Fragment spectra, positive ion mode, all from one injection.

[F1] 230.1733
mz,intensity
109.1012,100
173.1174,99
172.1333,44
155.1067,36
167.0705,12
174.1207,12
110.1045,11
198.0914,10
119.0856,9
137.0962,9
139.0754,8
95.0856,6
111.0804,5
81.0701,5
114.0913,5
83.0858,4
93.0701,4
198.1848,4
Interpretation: Fragments with one fitting formula: 109.1012 C8H13+, 95.0856 C7H11+. Formula: undetermined. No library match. Retention 6.1 min.

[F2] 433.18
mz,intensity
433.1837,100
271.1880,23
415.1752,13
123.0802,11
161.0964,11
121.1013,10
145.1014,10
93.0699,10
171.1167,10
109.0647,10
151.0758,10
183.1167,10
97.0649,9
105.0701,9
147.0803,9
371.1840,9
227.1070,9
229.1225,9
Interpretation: Fragments with one fitting formula: 171.1167 C13H15+, 145.1014 C11H13+, 121.1013 C9H13+, 105.0701 C8H9+, 93.0699 C7H9+. Formula: undetermined. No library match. Retention 6.2 min.

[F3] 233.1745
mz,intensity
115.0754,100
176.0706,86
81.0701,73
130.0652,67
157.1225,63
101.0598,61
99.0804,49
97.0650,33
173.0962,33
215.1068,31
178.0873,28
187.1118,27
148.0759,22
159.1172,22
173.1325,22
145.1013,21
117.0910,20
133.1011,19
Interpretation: Fragments with one fitting formula: 130.0652 C9H8N+. Formula: undetermined. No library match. Retention 6.2 min.

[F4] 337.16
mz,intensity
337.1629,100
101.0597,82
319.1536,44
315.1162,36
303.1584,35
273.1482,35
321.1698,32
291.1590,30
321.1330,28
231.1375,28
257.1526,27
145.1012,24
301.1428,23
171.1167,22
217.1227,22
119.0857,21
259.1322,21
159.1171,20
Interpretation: Fragments with one fitting formula: 171.1167 C13H15+, 159.1171 C12H15+, 145.1012 C11H13+, 119.0857 C9H11+. Formula: undetermined. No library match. Retention 6.2 min.

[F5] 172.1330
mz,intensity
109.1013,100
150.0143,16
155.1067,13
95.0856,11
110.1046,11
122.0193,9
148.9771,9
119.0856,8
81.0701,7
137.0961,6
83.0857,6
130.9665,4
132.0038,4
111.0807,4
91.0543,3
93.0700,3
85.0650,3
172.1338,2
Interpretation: Fragments with one fitting formula: 109.1013 C8H13+, 95.0856 C7H11+, 83.0857 C6H11+, 81.0701 C6H9+. Formula: undetermined. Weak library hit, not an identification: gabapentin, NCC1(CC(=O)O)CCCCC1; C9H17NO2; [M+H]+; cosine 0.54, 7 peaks. Retention 6.2 min.

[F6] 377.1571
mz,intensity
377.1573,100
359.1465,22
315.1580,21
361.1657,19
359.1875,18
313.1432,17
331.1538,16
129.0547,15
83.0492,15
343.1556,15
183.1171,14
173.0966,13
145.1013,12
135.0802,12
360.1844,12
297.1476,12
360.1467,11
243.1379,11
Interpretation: Likely metal adduct ion. Retention 6.2 min.

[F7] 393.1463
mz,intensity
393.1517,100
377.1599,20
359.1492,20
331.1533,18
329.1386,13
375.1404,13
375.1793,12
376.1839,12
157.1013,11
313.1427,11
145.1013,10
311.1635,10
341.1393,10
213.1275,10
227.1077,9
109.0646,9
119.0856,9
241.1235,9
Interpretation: Likely metal adduct ion. Retention 6.2 min.

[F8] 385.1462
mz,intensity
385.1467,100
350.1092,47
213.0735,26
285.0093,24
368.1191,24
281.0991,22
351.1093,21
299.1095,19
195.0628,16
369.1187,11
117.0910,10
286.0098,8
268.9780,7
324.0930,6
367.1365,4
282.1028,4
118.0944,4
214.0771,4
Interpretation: Formula: undetermined. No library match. Retention 6.2 min.

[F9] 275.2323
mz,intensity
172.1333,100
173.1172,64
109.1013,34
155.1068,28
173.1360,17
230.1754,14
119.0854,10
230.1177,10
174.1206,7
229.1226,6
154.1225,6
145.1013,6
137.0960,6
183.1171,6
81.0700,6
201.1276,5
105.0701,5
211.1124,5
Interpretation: Formula: undetermined. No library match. Retention 6.2 min.

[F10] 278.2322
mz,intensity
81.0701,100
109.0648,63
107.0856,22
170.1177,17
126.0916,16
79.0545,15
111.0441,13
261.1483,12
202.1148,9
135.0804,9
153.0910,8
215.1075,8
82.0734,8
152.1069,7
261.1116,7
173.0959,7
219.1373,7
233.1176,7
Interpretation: Formula: undetermined. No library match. Retention 6.3 min.

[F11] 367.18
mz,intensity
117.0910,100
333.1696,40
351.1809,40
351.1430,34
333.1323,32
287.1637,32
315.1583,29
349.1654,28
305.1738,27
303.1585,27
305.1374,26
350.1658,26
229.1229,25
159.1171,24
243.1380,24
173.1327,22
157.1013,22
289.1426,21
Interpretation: Likely metal adduct ion. Retention 6.3 min.

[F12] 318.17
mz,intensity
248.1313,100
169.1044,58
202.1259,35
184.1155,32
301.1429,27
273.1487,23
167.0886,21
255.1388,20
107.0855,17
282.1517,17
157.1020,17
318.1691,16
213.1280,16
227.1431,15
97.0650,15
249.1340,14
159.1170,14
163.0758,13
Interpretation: Fragments with one fitting formula: 159.1170 C12H15+, 157.1020 C12H13+, 107.0855 C8H11+. Formula: undetermined. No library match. Retention 6.3 min.

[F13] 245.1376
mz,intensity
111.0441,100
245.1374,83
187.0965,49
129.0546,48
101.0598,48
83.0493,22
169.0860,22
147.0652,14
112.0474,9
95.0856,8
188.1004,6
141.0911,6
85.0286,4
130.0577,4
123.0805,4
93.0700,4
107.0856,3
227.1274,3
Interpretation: Fragments with one fitting formula: 95.0856 C7H11+. Formula: undetermined. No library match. Retention 6.3 min.

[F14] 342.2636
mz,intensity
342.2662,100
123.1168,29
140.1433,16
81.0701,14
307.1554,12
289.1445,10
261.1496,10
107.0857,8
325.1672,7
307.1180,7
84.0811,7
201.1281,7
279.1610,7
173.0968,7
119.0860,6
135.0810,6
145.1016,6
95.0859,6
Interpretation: Fragments with one fitting formula: 140.1433 C9H18N+, 135.0810 C9H11O+, 123.1168 C9H15+, 119.0860 C9H11+, 107.0857 C8H11+, 95.0859 C7H11+, 84.0811 C5H10N+, 81.0701 C6H9+. Formula: undetermined. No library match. Retention 6.3 min.

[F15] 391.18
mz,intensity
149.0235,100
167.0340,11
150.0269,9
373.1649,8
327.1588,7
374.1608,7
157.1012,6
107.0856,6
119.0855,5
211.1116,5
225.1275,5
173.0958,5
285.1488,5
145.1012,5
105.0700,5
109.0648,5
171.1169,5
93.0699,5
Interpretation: Fragments with one fitting formula: 157.1012 C12H13+, 145.1012 C11H13+, 119.0855 C9H11+, 107.0856 C8H11+, 105.0700 C8H9+. Formula: undetermined. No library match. Retention 6.3 min.

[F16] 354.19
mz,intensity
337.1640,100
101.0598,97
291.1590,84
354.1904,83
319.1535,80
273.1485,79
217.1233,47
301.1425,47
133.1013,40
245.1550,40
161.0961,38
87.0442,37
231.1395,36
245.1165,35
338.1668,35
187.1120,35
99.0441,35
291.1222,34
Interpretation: Fragments with one fitting formula: 133.1013 C10H13+, 87.0442 C4H7O2+. Formula: undetermined. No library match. Retention 6.4 min.

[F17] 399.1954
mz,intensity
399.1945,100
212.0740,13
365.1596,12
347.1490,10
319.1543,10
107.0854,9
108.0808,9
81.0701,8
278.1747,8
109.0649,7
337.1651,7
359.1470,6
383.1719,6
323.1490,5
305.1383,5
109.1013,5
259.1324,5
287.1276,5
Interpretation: Fragments with one fitting formula: 109.1013 C8H13+, 108.0808 C7H10N+, 107.0854 C8H11+, 81.0701 C6H9+. Formula: undetermined. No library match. Retention 6.4 min.

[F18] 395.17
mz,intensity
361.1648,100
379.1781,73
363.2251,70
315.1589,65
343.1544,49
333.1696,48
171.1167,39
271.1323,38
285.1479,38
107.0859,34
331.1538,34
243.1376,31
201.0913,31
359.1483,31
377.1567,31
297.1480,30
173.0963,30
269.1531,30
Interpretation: Fragments with one fitting formula: 171.1167 C13H15+, 107.0859 C8H11+. Formula: undetermined. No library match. Retention 6.4 min.

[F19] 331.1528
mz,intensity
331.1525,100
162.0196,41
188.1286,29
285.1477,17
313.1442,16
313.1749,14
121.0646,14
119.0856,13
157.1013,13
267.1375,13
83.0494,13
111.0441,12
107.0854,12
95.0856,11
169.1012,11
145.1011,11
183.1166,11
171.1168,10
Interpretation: Fragments with one fitting formula: 171.1168 C13H15+, 169.1012 C13H13+, 157.1013 C12H13+, 145.1011 C11H13+, 119.0856 C9H11+, 107.0854 C8H11+, 95.0856 C7H11+. Formula: undetermined. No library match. Retention 6.4 min.

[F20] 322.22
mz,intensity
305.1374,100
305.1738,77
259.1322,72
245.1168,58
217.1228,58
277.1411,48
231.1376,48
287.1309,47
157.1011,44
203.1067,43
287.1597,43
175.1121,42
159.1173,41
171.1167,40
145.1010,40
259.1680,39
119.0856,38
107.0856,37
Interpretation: Fragments with one fitting formula: 159.1173 C12H15+, 145.1010 C11H13+, 119.0856 C9H11+, 107.0856 C8H11+. Formula: undetermined. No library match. Retention 6.4 min.

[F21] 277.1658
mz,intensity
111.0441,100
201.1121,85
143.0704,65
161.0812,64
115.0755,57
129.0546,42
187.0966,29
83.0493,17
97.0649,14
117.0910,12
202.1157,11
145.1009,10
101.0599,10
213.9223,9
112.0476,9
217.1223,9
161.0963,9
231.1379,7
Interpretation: Fragments with one fitting formula: 145.1009 C11H13+. Formula: undetermined. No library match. Retention 6.4 min.

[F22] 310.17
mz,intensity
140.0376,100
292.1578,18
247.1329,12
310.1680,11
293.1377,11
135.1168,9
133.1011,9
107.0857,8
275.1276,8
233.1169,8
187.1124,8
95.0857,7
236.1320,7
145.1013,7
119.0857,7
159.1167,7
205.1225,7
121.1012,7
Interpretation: Fragments with one fitting formula: 145.1013 C11H13+, 135.1168 C10H15+, 133.1011 C10H13+, 121.1012 C9H13+, 119.0857 C9H11+, 107.0857 C8H11+, 95.0857 C7H11+. Formula: undetermined. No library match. Retention 6.4 min.

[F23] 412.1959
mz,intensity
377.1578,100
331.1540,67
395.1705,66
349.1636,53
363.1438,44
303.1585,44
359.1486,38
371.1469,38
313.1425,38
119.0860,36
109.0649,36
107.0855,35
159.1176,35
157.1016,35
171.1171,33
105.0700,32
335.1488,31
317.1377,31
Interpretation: Fragments with one fitting formula: 171.1171 C13H15+, 159.1176 C12H15+, 157.1016 C12H13+, 119.0860 C9H11+, 107.0855 C8H11+, 105.0700 C8H9+. Formula: undetermined. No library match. Retention 6.4 min.

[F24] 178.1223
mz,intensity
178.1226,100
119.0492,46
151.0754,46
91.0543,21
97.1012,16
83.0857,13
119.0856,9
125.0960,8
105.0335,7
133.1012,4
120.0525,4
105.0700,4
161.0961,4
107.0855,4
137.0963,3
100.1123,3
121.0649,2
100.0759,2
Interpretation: Fragments with one fitting formula: 133.1012 C10H13+, 119.0856 C9H11+, 107.0855 C8H11+, 105.0700 C8H9+, 100.1123 C6H14N+, 97.1012 C7H13+, 91.0543 C7H7+, 83.0857 C6H11+. Formula: undetermined. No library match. Retention 6.5 min.

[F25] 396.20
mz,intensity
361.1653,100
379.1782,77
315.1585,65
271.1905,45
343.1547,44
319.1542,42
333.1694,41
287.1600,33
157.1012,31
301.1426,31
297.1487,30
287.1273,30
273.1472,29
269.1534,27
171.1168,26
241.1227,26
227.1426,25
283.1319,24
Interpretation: Fragments with one fitting formula: 171.1168 C13H15+, 157.1012 C12H13+. Formula: undetermined. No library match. Retention 6.5 min.

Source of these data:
Source given for the study: environmental samples
MS platform: Q Exactive
Preparation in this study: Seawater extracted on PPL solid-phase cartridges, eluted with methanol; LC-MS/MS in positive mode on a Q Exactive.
Material: seawater dissolved organic matter
Extract: PPL solid-phase extraction
Method: positive mode
Project: Marine DOM Hawaii K-Bay Survey
